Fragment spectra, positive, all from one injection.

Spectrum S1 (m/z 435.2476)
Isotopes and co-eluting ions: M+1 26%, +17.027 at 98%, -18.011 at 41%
1. (95.086 34) <C7H11+>
2. (98.984 37) <H4O4P+>
3. (155.009 75) <C3H8O5P+>
4. (229.143 38) <C12H21O4+>
5. (263.236 81) <C18H31O+>
6. (265.253 29) <C18H33O+>
7. (337.273 100) <C21H37O3+ loss of H3PO4>
8. (339.288 59) <C21H39O3+ loss of HO4P>
9. (399.241 30)
10. (417.243 42) <C21H38O6P+ loss of H2O>
11. (419.254 35)
Assignment: Likely the lipid LPA 18:2 (C21H39O7P, [M+H]+). tR 3.6 min. Energy setting: 20.

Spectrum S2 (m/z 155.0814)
1. (70.065 19) <C4H8N+ pyrrolinium (proline/pyrrolidine immonium)>
2. (82.065 29) <C5H8N+ loss of C2H3NO2>
3. (100.076 28) <C5H10NO+ loss of C2HNO>
4. (109.076 100) <C6H9N2+ loss of CH2O2>
5. (128.071 49) <C6H10NO2+ loss of HCN>
Assignment: Likely 1-(cyanomethyl)pyrrolidine-2-carboxylic acid, N#CCN1CCCC1C(=O)O (C7H10N2O2, [M+H]+). Class: Carboxylic acids and derivatives. tR 3.7 min. Energy setting: 20.
Possible structures for C7H10N2O2 [M+H]+ (probability): 1-(cyanomethyl)pyrrolidine-2-carboxylic acid, N#CCN1CCCC1C(=O)O: 0.72; something else: 0.28

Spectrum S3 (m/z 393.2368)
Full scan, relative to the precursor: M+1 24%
1. (98.984 30) <H4O4P+>
2. (155.010 100) <C3H8O5P+>
3. (376.259 67)
4. (393.237 20) <C19H38O6P+ precursor>
Assignment: Composition C19H38O6P+; not identified further. A better scan would help confirm this. tR 3.7 min. Energy setting: 20.
Possible structures for C19H37O6P [M+H]+ (probability): CPA(16:0/0:0), CCCCCCCCCCCCCCCC(=O)OCC1COP(=O)(O)O1: 0.44; something else: 0.56

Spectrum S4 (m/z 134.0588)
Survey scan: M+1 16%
1. (86.096 27)
2. (105.033 24) <C7H5O+ loss of CH3N>
3. (106.065 24) <C7H8N+ loss of CO>
4. (134.059 100) <C8H8NO+ precursor>
Assignment: Composition C8H8NO+; not identified further. tR 3.8 min. Energy setting: 20.
Possible structures for C8H7NO [M+H]+ (probability): 3-hydroxyindole, Oc1c[nH]c2ccccc12: 0.11; 2-Oxindole, O=C1Cc2ccccc2N1: 0.08; Isoindolin-1-one, OC1=NCc2ccccc21: 0.05; 4,5-dihydrocyclopenta[c]pyridin-3-one, O=C1CC2=C(C=CC2)C=N1: 0.04; 5-hydroxyindole, Oc1ccc2[nH]ccc2c1: 0.04; something else: 0.68

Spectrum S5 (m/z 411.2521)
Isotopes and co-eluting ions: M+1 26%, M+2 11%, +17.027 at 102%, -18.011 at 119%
1. (98.984 30) <H4O4P+>
2. (155.009 100) <C3H8O5P+>
3. (313.275 86) <C19H37O3+ loss of H3PO4>
4. (357.279 60)
5. (393.242 74) <C19H38O6P+ loss of H2O>
Assignment: A weak lead: LPA 16:0, C19H39O7P, [M+H]+. tR 3.8 min. Energy setting: 20.

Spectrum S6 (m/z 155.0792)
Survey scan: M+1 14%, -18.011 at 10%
1. (67.029 18) <C3H3N2+ loss of C4H8O2>
2. (70.065 32) <C4H8N+ pyrrolinium (proline/pyrrolidine immonium)>
3. (82.066 25) <C5H8N+ loss of C2H3NO2>
4. (100.076 38) <C5H10NO+ loss of C2HNO>
5. (109.076 100) <C6H9N2+ loss of CH2O2>
6. (128.070 85) <C6H10NO2+ loss of HCN>
Assignment: Likely 1-(cyanomethyl)pyrrolidine-2-carboxylic acid, N#CCN1CCCC1C(=O)O (C7H10N2O2, [M+H]+). Class: Carboxylic acids and derivatives. tR 3.9 min. Energy setting: 20.
Possible structures for C7H10N2O2 [M+H]+ (probability): 1-(cyanomethyl)pyrrolidine-2-carboxylic acid, N#CCN1CCCC1C(=O)O: 0.72; something else: 0.28

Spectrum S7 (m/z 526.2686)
1. (287.200 37) <C19H27O2+>
2. (463.233 100) <C25H35O8+ loss of CH5NO2>
3. (464.236 22)
4. (526.267 18) <C26H40NO10+ precursor>
Assignment: Ion C26H40NO10+, likely [M+NH4]+ of C26H36O10; structure open. A better scan would help confirm this. tR 3.9 min. Energy setting: 20.

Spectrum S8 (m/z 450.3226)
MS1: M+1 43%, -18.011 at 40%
1. (67.054 5) <C5H7+>
2. (69.070 4)
3. (81.070 9) <C6H9+>
4. (83.085 5) <C6H11+>
5. (95.086 12) <C7H11+>
6. (97.101 5) <C7H13+>
7. (98.984 25)
8. (109.101 11) <C8H13+>
9. (121.102 5) <C9H13+>
10. (133.101 4) <C10H13+>
11. (149.132 4)
12. (155.009 42)
13. (173.020 15)
14. (245.226 9) <C18H29+>
15. (263.237 34) <C18H31O+>
16. (264.241 6)
17. (337.274 100) <C21H37O3+>
18. (338.278 20)
19. (339.290 18) <C21H39O3+>
20. (414.301 37) <C26H40NO3+ loss of 2 H2O>
21. (415.303 15)
22. (417.241 53)
23. (418.246 11)
24. (419.258 14)
25. (432.313 12) <C26H42NO4+ loss of H2O>
26. (433.313 4)
27. (448.306 5)
28. (450.322 4) <C26H44NO5+ precursor>
Assignment: Tentatively Glycoursodeoxycholic acid, CC(CCC(=O)NCC(=O)O)C1CCC2C3C(O)CC4CC(O)CCC4(C)C3CCC12C or a related isomer (C26H43NO5, [M+H]+). tR 3.9 min. Energy setting: 20.
Possible structures for C26H43NO5 [M+H]+ (probability): Glycoursodeoxycholic acid, CC(CCC(=O)NCC(=O)O)C1CCC2C3C(O)CC4CC(O)CCC4(C)C3CCC12C: 0.06; glycodeoxycholic acid, CC(CCC(=O)NCC(=O)O)C1CCC2C3CCC4CC(O)CCC4(C)C3CC(O)C12C: 0.06; something else: 0.88

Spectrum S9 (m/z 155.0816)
1. (67.029 16) <C3H3N2+ loss of C4H8O2>
2. (82.065 31) <C5H8N+ loss of C2H3NO2>
3. (100.076 29) <C5H10NO+ loss of C2HNO>
4. (109.076 100) <C6H9N2+ loss of CH2O2>
5. (128.070 67) <C6H10NO2+ loss of HCN>
Assignment: Likely 1-(cyanomethyl)pyrrolidine-2-carboxylic acid, N#CCN1CCCC1C(=O)O (C7H10N2O2, [M+H]+). Class: Carboxylic acids and derivatives. tR 4.0 min. Energy setting: 20.
Possible structures for C7H10N2O2 [M+H]+ (probability): 1-(cyanomethyl)pyrrolidine-2-carboxylic acid, N#CCN1CCCC1C(=O)O: 0.72; something else: 0.28

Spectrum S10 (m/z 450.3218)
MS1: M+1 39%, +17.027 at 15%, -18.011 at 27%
1. (76.039 7) <C2H6NO2+>
2. (81.069 8) <C6H9+>
3. (95.086 10) <C7H11+>
4. (98.984 15)
5. (109.101 9) <C8H13+>
6. (121.102 6) <C9H13+>
7. (123.116 9) <C9H15+>
8. (135.117 8) <C10H15+>
9. (155.009 52)
10. (158.079 6) <C7H12NO3+>
11. (173.019 17)
12. (181.072 8)
13. (245.227 14) <C18H29+>
14. (263.236 37) <C18H31O+>
15. (264.240 7)
16. (337.274 100) <C21H37O3+>
17. (338.276 21)
18. (339.289 20) <C21H39O3+>
19. (414.302 77) <C26H40NO3+ loss of 2 H2O>
20. (415.305 20)
21. (416.309 7)
22. (417.241 54)
23. (418.247 12)
24. (419.257 14)
25. (432.312 18) <C26H42NO4+ loss of H2O>
26. (433.314 8)
27. (448.306 5)
28. (450.324 9) <C26H44NO5+ precursor>
Assignment: Tentatively Glycoursodeoxycholic acid, CC(CCC(=O)NCC(=O)O)C1CCC2C3C(O)CC4CC(O)CCC4(C)C3CCC12C or a related isomer (C26H43NO5, [M+H]+). tR 4.0 min. Energy setting: 20.
Possible structures for C26H43NO5 [M+H]+ (probability): Glycoursodeoxycholic acid, CC(CCC(=O)NCC(=O)O)C1CCC2C3C(O)CC4CC(O)CCC4(C)C3CCC12C: 0.06; glycodeoxycholic acid, CC(CCC(=O)NCC(=O)O)C1CCC2C3CCC4CC(O)CCC4(C)C3CC(O)C12C: 0.06; something else: 0.88

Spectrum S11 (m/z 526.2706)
1. (181.071 6) <C6H13O6+>
2. (287.200 47) <C19H27O2+>
3. (288.206 7)
4. (463.233 100) <C25H35O8+ loss of CH5NO2>
5. (464.237 26)
6. (465.238 7)
7. (526.265 12) <C26H40NO10+ precursor>
Assignment: Ion C26H40NO10+, likely [M+NH4]+ of C26H36O10; structure open. tR 4.0 min. Energy setting: 20.

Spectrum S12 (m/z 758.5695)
1. (73.028 9) <C3H5O2+>
2. (87.080 17) <C5H11O+>
3. (89.060 90)
4. (101.060 20) <C5H9O2+>
5. (101.096 18) <C6H13O+>
6. (103.075 42) <C5H11O2+>
7. (115.111 14) <C7H15O+>
8. (117.091 15) <C6H13O2+>
9. (129.090 10) <C7H13O2+>
10. (133.085 57)
11. (143.106 9) <C8H15O2+>
12. (145.121 14) <C8H17O2+>
13. (147.101 40) <C7H15O3+>
14. (159.136 9) <C9H19O2+>
15. (161.115 11) <C8H17O3+>
16. (177.111 19)
17. (184.072 72) <C5H15NO4P+>
18. (191.127 26) <C9H19O4+>
19. (205.141 11) <C10H21O4+>
20. (249.172 10)
21. (301.117 16)
22. (756.538 13)
23. (758.570 100) <C42H81NO8P+ precursor>
Assignment: Best ion formula, uncertain: C42H81NO8P+. The spectrum may be mixed. tR 4.0 min. Energy setting: 20.

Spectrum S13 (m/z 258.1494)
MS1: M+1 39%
1. (84.045 20) <C4H6NO+>
2. (130.049 21)
3. (157.101 22) <C12H13+>
4. (199.133 21)
5. (258.149 100) <C16H20NO2+ precursor>
Assignment: Composition C16H20NO2+; not identified further. A better scan would help confirm this. tR 4.0 min. Energy setting: 20.

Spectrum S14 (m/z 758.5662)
1. (73.029 10) <C3H5O2+>
2. (73.064 9) <C4H9O+>
3. (87.044 10) <C4H7O2+>
4. (87.081 16) <C5H11O+>
5. (89.060 72)
6. (101.060 11) <C5H9O2+>
7. (101.097 7) <C6H13O+>
8. (103.075 44) <C5H11O2+>
9. (115.112 12) <C7H15O+>
10. (117.055 8) <C5H9O3+>
11. (117.090 8) <C6H13O2+>
12. (129.090 15) <C7H13O2+>
13. (131.106 13) <C7H15O2+>
14. (133.085 55)
15. (145.121 11) <C8H17O2+>
16. (147.101 28) <C7H15O3+>
17. (159.138 9) <C9H19O2+>
18. (161.118 12) <C8H17O3+>
19. (177.111 20)
20. (184.072 77) <C5H15NO4P+>
21. (191.127 17) <C9H19O4+>
22. (205.144 11) <C10H21O4+>
23. (235.153 8) <C11H23O5+>
24. (249.170 9) <C12H25O5+>
25. (301.117 10) <C14H22O5P+>
26. (756.539 8)
27. (756.734 9)
28. (758.571 100) <C42H81NO8P+ precursor>
Assignment: Best ion formula, uncertain: C42H81NO8P+. The spectrum may be mixed. tR 4.0 min. Energy setting: 20.

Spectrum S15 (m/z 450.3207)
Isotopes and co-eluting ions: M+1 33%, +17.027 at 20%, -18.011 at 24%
1. (76.039 7) <C2H6NO2+>
2. (81.070 7) <C6H9+>
3. (95.086 13) <C7H11+>
4. (98.984 18)
5. (109.101 9) <C8H13+>
6. (123.115 5) <C9H15+>
7. (155.009 49)
8. (173.020 13)
9. (201.165 5) <C15H21+>
10. (245.227 8) <C18H29+>
11. (263.236 33) <C18H31O+>
12. (264.241 7)
13. (321.261 5) <C17H37O5+>
14. (337.274 100) <C21H37O3+>
15. (338.278 16)
16. (339.271 9) <C24H35O+>
17. (339.288 16) <C21H39O3+>
18. (340.268 5)
19. (414.301 64) <C26H40NO3+ loss of 2 H2O>
20. (415.305 26)
21. (416.310 5)
22. (417.241 54)
23. (418.243 17)
24. (419.257 13)
25. (432.310 21) <C26H42NO4+ loss of H2O>
26. (433.314 10)
27. (435.251 5)
28. (450.319 8) <C26H44NO5+ precursor>
Assignment: Tentatively Glycoursodeoxycholic acid, CC(CCC(=O)NCC(=O)O)C1CCC2C3C(O)CC4CC(O)CCC4(C)C3CCC12C or a related isomer (C26H43NO5, [M+H]+). tR 4.3 min. Energy setting: 20.
Possible structures for C26H43NO5 [M+H]+ (probability): Glycoursodeoxycholic acid, CC(CCC(=O)NCC(=O)O)C1CCC2C3C(O)CC4CC(O)CCC4(C)C3CCC12C: 0.06; glycodeoxycholic acid, CC(CCC(=O)NCC(=O)O)C1CCC2C3CCC4CC(O)CCC4(C)C3CC(O)C12C: 0.06; something else: 0.88

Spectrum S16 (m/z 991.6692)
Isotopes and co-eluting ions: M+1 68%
1. (104.107 1) <C5H14NO+>
2. (184.072 2) <C5H15NO4P+>
3. (496.340 11)
4. (497.346 4)
5. (498.350 1)
6. (524.373 1)
7. (525.374 1)
8. (599.438 1)
9. (989.656 2)
10. (991.674 100) <C48H101N2O14P2+ precursor>
Assignment: Best ion formula, uncertain: C48H101N2O14P2+. tR 4.4 min. Energy setting: 20.

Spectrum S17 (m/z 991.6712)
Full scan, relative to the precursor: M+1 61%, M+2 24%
1. (104.108 1) <C5H14NO+>
2. (184.073 1) <C5H15NO4P+>
3. (496.341 12)
4. (497.344 4)
5. (498.344 1)
6. (599.442 1)
7. (600.444 1)
8. (989.661 2)
9. (991.672 100) <C48H101N2O14P2+ precursor>
Assignment: Best ion formula, uncertain: C48H101N2O14P2+. tR 4.4 min. Energy setting: 20.

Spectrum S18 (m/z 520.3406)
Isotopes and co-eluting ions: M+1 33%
1. (104.107 69) <C5H14NO+>
2. (184.072 100) <C5H15NO4P+>
3. (185.076 4)
4. (504.345 3)
5. (506.362 3)
6. (520.341 24) <C26H51NO7P+ precursor>
Assignment: Ion C26H51NO7P+, likely [M+H]+ of C26H50NO7P; structure open. Class: Glycerophospholipids. tR 4.5 min. Energy setting: 20.

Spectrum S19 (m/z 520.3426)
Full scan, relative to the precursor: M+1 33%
1. (104.107 69) <C5H14NO+>
2. (184.072 100) <C5H15NO4P+>
3. (185.076 4)
4. (520.340 23) <C26H51NO7P+ precursor>
Assignment: Likely the lipid LPC 18:2 (C26H50NO7P, [M+H]+). A better scan would help confirm this. tR 4.5 min. Energy setting: 20.

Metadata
Species: Homo sapiens
Instrument: Bruker Impact II QqTOF
Preparation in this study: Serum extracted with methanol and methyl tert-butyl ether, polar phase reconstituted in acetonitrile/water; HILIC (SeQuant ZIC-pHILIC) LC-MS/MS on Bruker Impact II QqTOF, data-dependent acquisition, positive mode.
Run details: material: serum; method: HILIC; SeQuant ZIC-pHILIC Column; Bruker Impact II QqTOF; clinical group: compensated NAFLD-related cirrhosis; chromatography: HILIC; SeQuant ZIC-pHILIC Column
Title: Cirrhosis-related metabolomics study
Repository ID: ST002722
